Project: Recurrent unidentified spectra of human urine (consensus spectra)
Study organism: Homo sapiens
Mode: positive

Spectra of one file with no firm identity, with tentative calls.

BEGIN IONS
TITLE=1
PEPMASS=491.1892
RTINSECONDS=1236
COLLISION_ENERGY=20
112.076 13
199.022 20
229.086 29
230.090 29
314.175 50
315.157 827 C17H24NaO4+
315.178 123
491.189 999 C23H32NaO10+ precursor
END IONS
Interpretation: C23H32NaO10+; most likely C23H32O10 as [M+Na]+. No structure assigned. Confidence 0.82.

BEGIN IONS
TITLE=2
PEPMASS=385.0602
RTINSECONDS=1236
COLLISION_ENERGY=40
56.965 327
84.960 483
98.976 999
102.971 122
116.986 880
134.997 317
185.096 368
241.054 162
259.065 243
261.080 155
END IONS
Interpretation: Reads as calcium adduct ion (CaC18H17O7+). Confidence 0.71.

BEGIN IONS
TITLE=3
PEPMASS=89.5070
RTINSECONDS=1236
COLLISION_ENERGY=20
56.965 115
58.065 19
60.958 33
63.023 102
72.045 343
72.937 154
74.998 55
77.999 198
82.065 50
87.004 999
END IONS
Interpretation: No formula scored well. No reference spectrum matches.

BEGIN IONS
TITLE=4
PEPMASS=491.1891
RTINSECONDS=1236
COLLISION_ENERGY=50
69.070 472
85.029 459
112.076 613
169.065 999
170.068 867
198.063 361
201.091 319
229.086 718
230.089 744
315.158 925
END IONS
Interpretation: Neutral losses: C6H8O6 to 315.158. Small ions: 112.076 C6H10NO+, 85.029 C4H5O2+, 69.070 C5H9+. No formula scored well. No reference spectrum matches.

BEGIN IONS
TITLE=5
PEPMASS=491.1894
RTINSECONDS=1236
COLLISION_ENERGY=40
85.029 41 C4H5O2+
112.076 169
169.065 88 C12H9O+
170.068 79
199.021 103 C6H8NaO6+
201.091 42 C13H13O2+
202.094 40
229.086 195 C14H13O3+
230.089 229
315.157 999 C17H24NaO4+
END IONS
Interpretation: C23H32NaO10+; most likely C23H32O10 as [M+Na]+. No structure assigned. A better scan would help confirm this. Confidence 0.79.

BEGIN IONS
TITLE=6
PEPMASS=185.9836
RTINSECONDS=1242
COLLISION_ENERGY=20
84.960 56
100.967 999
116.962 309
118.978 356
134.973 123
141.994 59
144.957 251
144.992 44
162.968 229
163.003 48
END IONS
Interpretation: Reads as inorganic or metal-containing ion. Confidence 0.80.

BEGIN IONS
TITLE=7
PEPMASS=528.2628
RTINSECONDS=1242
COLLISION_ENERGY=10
114.066 39
281.226 61 C21H29+
299.201 32
299.237 130 C21H31O+
317.211 93 C20H29O3+
317.247 63 C21H33O2+
352.153 28
430.295 999 C26H40NO4+ (loss of H2O4S)
448.305 34
528.256 67
END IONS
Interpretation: Tentative composition C26H42NO8S+. Confidence 0.69.

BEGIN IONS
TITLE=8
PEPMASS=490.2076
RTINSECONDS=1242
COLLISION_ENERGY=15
178.225 63
229.087 87 C14H13O3+
261.186 47 C17H25O2+
297.207 43
314.176 999 C19H24NO3+
314.233 46
315.088 46 C17H15O6+
328.155 62 C19H22NO4+
332.104 70
385.060 54
END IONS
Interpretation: C25H32NO9+; most likely C25H31NO9 as [M+H]+. No structure assigned. Confidence 0.78.

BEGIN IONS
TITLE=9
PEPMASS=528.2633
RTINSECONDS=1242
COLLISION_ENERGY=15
255.212 38
281.227 84 C21H29+
299.238 134 C21H31O+
317.247 74 C21H33O2+
334.205 40
352.150 35
352.217 35
355.264 90 C24H35O2+
430.296 999 C26H40NO4+ (loss of H2O4S)
528.258 71 C26H42NO8S+ precursor
END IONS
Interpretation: Tentative composition C26H42NO8S+. Confidence 0.69.

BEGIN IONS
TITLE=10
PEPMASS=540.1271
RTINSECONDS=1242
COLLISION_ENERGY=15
301.180 30
318.054 26
346.084 35
346.142 12
347.186 66
363.251 22
364.095 999 C18H19ClNO5+
540.128 802 C24H27ClNO11+ precursor
END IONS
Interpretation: C24H27ClNO11+; most likely C24H26ClNO11 as [M+H]+. No structure assigned. Class: Organooxygen compounds. A better scan would help confirm this. Confidence 0.87.
Chance of each structure for C24H26ClNO11 [M+H]+: CCOC(=O)c1c(COC2OC(C(=O)O)C(O)C(O)C2O)nc(C)c(C(=O)OC)c1-c1ccccc1Cl (in silico): 14% | none of these: 86%

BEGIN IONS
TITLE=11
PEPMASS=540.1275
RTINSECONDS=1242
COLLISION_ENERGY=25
85.029 31
141.019 67 C6H5O4+
286.027 348 C15H9ClNO3+
301.181 161 C19H25O3+
318.054 337 C16H13ClNO4+
346.085 147 C18H17ClNO4+
347.186 55
364.095 999 C18H19ClNO5+
364.254 30
540.128 241 C24H27ClNO11+ precursor
END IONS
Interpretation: C24H27ClNO11+; most likely C24H26ClNO11 as [M+H]+. No structure assigned. Class: Organooxygen compounds. A better scan would help confirm this. Confidence 0.88.
Chance of each structure for C24H26ClNO11 [M+H]+: CCOC(=O)c1c(COC2OC(C(=O)O)C(O)C(O)C2O)nc(C)c(C(=O)OC)c1-c1ccccc1Cl (in silico): 14% | none of these: 86%

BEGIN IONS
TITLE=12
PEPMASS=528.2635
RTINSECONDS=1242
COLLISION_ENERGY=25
114.066 103
281.227 216 C21H29+
299.237 157 C21H31O+
309.258 555 C23H33+
337.252 198
352.154 134
352.187 110 C23H28OS+•
352.217 242
355.263 814 C24H35O2+
430.295 999 C26H40NO4+ (loss of H2O4S)
END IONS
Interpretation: C26H42NO8S+; most likely C26H41NO8S as [M+H]+. No structure assigned. Class: Steroids and steroid derivatives. Confidence 0.90.
Chance of each structure for C26H41NO8S [M+H]+: CC(CCC(=O)NCC(=O)O)C1CCC2C3CCC4CC(OS(=O)(=O)O)CCC4(C)C3CC(=O)C12C (in silico): 22% | none of these: 78%

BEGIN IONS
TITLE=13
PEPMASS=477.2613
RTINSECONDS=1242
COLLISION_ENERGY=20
212.071 35
268.170 44 C18H22NO+
292.171 47
309.196 31
310.181 139 C20H24NO2+
327.207 294 C20H27N2O2+
328.191 120 C20H26NO3+
345.218 999 C20H29N2O3+
418.234 26
477.257 84 C25H37N2O7+ precursor
END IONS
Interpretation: C25H37N2O7+; most likely C25H36N2O7 as [M+H]+. No structure assigned. Confidence 0.84.

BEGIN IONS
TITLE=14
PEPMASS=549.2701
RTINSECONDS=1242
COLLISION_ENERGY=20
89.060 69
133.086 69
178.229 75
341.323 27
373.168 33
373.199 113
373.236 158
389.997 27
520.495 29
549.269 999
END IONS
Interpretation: Small ions: 133.086 C6H13O3+, 89.060 C4H9O2+. No formula scored well. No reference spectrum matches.

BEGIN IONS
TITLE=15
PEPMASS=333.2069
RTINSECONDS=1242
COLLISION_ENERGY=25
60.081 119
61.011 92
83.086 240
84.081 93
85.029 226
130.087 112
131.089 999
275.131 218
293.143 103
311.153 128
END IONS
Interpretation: Tentative composition C20H29O4+. A better scan would help confirm this. Some main peaks are unassigned, so the spectrum may be mixed.

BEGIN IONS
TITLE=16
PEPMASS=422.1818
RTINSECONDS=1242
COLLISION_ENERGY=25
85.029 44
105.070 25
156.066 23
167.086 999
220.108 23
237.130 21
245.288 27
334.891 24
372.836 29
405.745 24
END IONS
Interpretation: Formula candidates: C21H28NO8+ (47% of fragment height). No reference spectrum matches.

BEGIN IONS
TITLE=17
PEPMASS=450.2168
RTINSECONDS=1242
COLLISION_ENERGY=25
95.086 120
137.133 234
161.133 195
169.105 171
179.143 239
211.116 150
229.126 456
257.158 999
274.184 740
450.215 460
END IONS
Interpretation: Neutral losses: C6H8O6 to 274.184. Small ions: 161.133 C12H17+, 137.133 C10H17+, 95.086 C7H11+. No formula scored well. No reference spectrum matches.

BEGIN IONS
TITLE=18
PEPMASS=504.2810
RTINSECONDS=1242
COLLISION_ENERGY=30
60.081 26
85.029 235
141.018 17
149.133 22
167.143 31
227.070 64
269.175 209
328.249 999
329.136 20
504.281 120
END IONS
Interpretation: Neutral losses: C6H8O6 to 328.249. Formula candidates: C24H42NO10+ (92% of fragment height). Top candidate: [M+NH4]+ of C24H38O10. Under C24H42NO10+: peaks explained: 328.249 C18H34NO4+, 269.175 C15H25O4+, 227.070 C14H11O3+, 85.029 C4H5O2+. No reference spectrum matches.

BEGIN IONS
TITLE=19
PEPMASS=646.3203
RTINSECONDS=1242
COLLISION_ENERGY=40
73.957 47
220.075 46
367.136 51
395.257 47 C24H36NaO3+
398.089 53
430.830 47
470.288 999 C26H41NNaO5+
524.594 47
557.928 55
616.634 49
END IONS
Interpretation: C32H49NNaO11+; most likely C32H49NO11 as [M+Na]+. No structure assigned. Class: Steroids and steroid derivatives. A better scan would help confirm this. Confidence 0.91.

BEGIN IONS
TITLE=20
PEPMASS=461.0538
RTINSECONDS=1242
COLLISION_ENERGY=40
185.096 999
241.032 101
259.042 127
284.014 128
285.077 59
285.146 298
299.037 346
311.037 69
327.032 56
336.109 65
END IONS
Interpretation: No formula scored well. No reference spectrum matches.

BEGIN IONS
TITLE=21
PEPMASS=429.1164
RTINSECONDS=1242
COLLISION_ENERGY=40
185.096 999 C13H13O+
193.123 193 C12H17O2+
199.021 318 C6H8NaO6+
253.084 973 C14H14NaO3+
253.111 356
253.195 330
271.122 455
331.103 373 C14H19O9+ (loss of C6H3Na)
341.087 187 C15H17O9+ (loss of C5H5Na)
411.221 184
END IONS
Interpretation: Tentative composition C20H22NaO9+. Confidence 0.81.

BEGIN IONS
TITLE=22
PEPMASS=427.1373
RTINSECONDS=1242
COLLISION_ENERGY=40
85.029 35
95.086 36
109.102 32
167.086 999 C13H11+
197.136 32
205.061 32
238.076 81
251.105 616 C15H16NaO2+
255.098 78
363.160 66
END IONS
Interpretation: C21H24NaO8+; most likely C21H24O8 as [M+Na]+. No structure assigned. Class: Organooxygen compounds. A better scan would help confirm this. Confidence 0.86.
Chance of each structure for C21H24O8 [M+Na]+: O=C(O)C1OC(OCCOC(c2ccccc2)c2ccccc2)C(O)C(O)C1O (in silico): 12% | Bisphenol A mono-B-D-glucuronide, CC(C)(c1ccc(O)cc1)c1ccc(OC2OC(C(=O)O)C(O)C(O)C2O)cc1: 12% | none of these: 76%

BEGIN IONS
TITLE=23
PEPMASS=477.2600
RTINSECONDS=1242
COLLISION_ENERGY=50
73.029 227 C3H5O2+
85.029 150 C4H5O2+
146.060 266 C9H8NO+
147.055 221 C8H7N2O+
158.060 157 C10H8NO+
184.076 223 C12H10NO+
219.077 164 C11H11N2O3+
284.201 395 C19H26NO+
285.196 999 C18H25N2O+
345.218 180 C20H29N2O3+
END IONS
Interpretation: Tentative composition C25H37N2O7+. Confidence 0.81.

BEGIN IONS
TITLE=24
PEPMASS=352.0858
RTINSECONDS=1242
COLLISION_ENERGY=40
84.960 103
98.976 107 H3O4S+
110.060 105 C6H8NO+
116.986 85
123.044 393 C7H7O2+
147.044 143 C9H7O2+
150.092 149 C9H12NO+
161.060 129 C10H9O2+
189.055 999 C11H9O3+
272.129 217 C16H18NO3+ (loss of SO3)
END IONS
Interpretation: C16H18NO6S+; most likely C16H17NO6S as [M+H]+. No structure assigned. Confidence 0.71.

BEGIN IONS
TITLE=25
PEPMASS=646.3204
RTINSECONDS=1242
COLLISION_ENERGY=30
81.106 16
164.194 17
276.903 16
318.130 19
462.508 18
470.288 999 C26H41NNaO5+
515.390 16
574.612 15
644.517 16
646.320 18 C32H49NNaO11+ precursor
END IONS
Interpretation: C32H49NNaO11+; most likely C32H49NO11 as [M+Na]+. No structure assigned. Class: Steroids and steroid derivatives. A better scan would help confirm this. Confidence 0.91.

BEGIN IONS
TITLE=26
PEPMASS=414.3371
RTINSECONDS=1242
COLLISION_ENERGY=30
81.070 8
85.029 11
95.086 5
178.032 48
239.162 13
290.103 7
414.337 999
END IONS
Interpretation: Small ions: 95.086 C7H11+, 85.029 C4H5O2+, 81.070 C6H9+. No formula scored well. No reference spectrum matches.

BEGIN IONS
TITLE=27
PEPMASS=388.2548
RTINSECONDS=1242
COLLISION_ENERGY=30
85.029 472 C4H5O2+
89.060 999 C4H9O2+
133.086 577 C6H13O3+
177.112 79 C8H17O4+
185.096 527 C13H13O+
202.090 105
213.087 248
274.111 73
311.222 50
347.094 51
END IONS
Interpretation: Likely Octaethylene glycol, OCCOCCOCCOCCOCCOCCOCCOCCO (C16H34O9, [M+NH4]+). Confidence 0.85.
Chance of each structure for C16H34O9 [M+NH4]+: Octaethylene glycol, OCCOCCOCCOCCOCCOCCOCCOCCO: 85% | none of these: 15%

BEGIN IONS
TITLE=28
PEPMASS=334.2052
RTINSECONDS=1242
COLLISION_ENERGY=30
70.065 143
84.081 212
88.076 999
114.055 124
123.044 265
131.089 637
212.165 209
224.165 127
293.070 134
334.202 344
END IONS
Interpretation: Formula candidates: C16H32NO4S+ (81% of fragment height). Top candidate: [M+H]+ of C16H31NO4S. Under C16H32NO4S+: fragment formulas: 224.165 C13H22NO2+, 212.165 C12H22NO2+, 131.089 C7H15S+, 123.044 C7H7O2+, 114.055 C5H8NO2+, 88.076 C4H10NO+, 84.081 C5H10N+, 70.065 C4H8N+. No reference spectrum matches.

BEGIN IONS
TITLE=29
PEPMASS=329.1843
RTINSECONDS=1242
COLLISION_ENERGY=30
60.081 13 C3H10N+
69.070 17 C5H9+
85.029 134 C4H5O2+
86.032 34
98.984 23
124.952 14
148.074 160 C7H11NNaO+
158.092 21
204.100 71 C10H15NNaO2+
329.184 999 C17H26N2NaO3+ precursor
END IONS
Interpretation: Tentative composition C17H26N2NaO3+. A better scan would help confirm this. Confidence 0.70.

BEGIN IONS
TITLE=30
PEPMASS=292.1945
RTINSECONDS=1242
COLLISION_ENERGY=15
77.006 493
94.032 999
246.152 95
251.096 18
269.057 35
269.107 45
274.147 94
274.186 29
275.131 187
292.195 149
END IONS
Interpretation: Formula candidates: C14H30NO3S+ (56% of fragment height). Top candidate: [M+H]+ of C14H29NO3S. Under C14H30NO3S+: fragment formulas: 246.152 C12H24NO2S+, 94.032 C2H8NOS+, 77.006 C2H5OS+. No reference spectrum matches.

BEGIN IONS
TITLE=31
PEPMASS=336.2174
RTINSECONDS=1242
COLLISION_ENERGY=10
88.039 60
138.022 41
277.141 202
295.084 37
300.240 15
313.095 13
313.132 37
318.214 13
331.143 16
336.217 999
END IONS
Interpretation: Composition C19H30NO4+; not identified further. A better scan would help confirm this.

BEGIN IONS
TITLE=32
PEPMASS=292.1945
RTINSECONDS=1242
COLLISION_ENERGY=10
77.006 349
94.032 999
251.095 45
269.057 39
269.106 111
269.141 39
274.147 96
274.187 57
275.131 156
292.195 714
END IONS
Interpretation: Formula candidates: C14H30NO3S+ (45% of fragment height). Top candidate: [M+H]+ of C14H29NO3S. Under C14H30NO3S+: assigned ions: 94.032 C2H8NOS+, 77.006 C2H5OS+. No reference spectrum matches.

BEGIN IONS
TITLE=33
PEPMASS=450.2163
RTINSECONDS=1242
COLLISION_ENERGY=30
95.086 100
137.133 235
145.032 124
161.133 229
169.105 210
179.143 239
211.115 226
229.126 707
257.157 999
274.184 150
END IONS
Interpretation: Neutral losses: C6H8O6 to 274.184. Small ions: 161.133 C12H17+, 137.133 C10H17+, 95.086 C7H11+. Formula candidates: C20H36NO8S+ (97% of fragment height). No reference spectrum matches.

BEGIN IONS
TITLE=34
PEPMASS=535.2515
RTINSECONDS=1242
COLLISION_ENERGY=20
341.209 26
359.184 105 C19H28NaO5+
359.219 999 C20H32NaO4+
359.256 10
476.148 20
494.159 13
535.251 418 C26H40NaO10+ precursor
END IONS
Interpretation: Tentative composition C26H40NaO10+. Confidence 0.89.
